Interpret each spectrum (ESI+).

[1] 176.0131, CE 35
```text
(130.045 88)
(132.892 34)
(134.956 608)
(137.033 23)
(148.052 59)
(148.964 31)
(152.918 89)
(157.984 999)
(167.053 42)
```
Reads as inorganic or metal-containing ion. Retention 9.9 min.

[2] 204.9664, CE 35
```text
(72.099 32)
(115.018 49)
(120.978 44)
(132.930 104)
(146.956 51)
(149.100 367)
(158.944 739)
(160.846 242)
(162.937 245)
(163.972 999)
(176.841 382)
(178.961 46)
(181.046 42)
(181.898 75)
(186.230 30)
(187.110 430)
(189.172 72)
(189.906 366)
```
Reads as inorganic or metal-containing ion. Retention 9.9 min.

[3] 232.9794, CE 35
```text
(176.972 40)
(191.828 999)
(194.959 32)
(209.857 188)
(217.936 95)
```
Reads as inorganic or metal-containing ion. A better scan would help confirm this. Retention 10.1 min.

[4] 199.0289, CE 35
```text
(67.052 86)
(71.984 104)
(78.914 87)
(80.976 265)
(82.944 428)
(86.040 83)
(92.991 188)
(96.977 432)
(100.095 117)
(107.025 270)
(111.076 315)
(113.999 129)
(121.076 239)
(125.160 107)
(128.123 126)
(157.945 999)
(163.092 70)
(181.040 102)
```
Unknown. The spectrum may be mixed. Retention 10.4 min.

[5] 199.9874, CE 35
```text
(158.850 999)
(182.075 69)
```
Reads as inorganic or metal-containing ion. A better scan would help confirm this. Retention 10.6 min.

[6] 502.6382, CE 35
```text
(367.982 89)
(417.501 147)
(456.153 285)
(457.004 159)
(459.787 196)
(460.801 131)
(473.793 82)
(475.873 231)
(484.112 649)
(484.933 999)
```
Reads as inorganic or metal-containing ion. The spectrum may be mixed. Retention 11.2 min.

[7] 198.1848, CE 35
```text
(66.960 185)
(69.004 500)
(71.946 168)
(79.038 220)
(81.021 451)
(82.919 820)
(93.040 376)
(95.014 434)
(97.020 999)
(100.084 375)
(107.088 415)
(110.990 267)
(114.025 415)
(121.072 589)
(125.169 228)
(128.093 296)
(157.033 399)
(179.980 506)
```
Tentative composition C12H24NO+. Much of the strong signal is not assigned to this ion. The spectrum may be mixed. Retention 11.3 min.

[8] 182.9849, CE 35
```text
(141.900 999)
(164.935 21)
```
Reads as inorganic or metal-containing ion. A better scan would help confirm this. Retention 11.4 min.

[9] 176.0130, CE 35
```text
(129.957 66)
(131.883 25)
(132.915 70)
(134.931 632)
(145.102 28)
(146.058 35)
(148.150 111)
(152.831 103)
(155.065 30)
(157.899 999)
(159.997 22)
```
Reads as inorganic or metal-containing ion. The spectrum may be mixed. Retention 11.6 min.

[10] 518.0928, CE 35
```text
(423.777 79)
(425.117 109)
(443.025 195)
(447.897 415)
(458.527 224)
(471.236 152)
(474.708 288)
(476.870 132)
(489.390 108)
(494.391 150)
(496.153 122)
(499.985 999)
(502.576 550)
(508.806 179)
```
Reads as inorganic or metal-containing ion. The spectrum may be mixed. Retention 12.0 min.

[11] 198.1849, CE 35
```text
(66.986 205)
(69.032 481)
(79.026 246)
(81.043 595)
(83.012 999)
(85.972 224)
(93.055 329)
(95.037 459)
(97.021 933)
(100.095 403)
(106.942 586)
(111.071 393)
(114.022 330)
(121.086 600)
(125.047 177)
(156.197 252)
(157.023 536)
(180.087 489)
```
Unknown. Retention 12.1 min.

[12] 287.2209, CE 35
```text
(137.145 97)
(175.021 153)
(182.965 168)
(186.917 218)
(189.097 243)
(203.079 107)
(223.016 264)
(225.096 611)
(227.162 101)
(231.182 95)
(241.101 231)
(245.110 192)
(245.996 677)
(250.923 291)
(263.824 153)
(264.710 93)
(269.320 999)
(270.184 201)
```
Tentative composition C16H31O4+. A better scan would help confirm this. Much of the strong signal is not assigned to this ion. Retention 12.1 min.

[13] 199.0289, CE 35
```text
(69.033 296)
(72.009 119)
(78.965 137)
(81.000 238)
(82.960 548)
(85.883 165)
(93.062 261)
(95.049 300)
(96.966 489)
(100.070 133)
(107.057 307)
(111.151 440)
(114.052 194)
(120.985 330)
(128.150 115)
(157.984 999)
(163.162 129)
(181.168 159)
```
Unknown. The spectrum may be mixed. Retention 12.1 min.

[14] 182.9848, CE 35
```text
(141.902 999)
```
Reads as inorganic or metal-containing ion. A better scan would help confirm this. The spectrum may be mixed. Retention 12.3 min.

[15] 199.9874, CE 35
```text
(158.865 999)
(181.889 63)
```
Reads as inorganic or metal-containing ion. The spectrum may be mixed. Retention 12.4 min.

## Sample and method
Instrument: LTQ-FT (Thermo Fisher Scientific)
Run details: blank or medium control
Title: LC-MS analysis of parsley
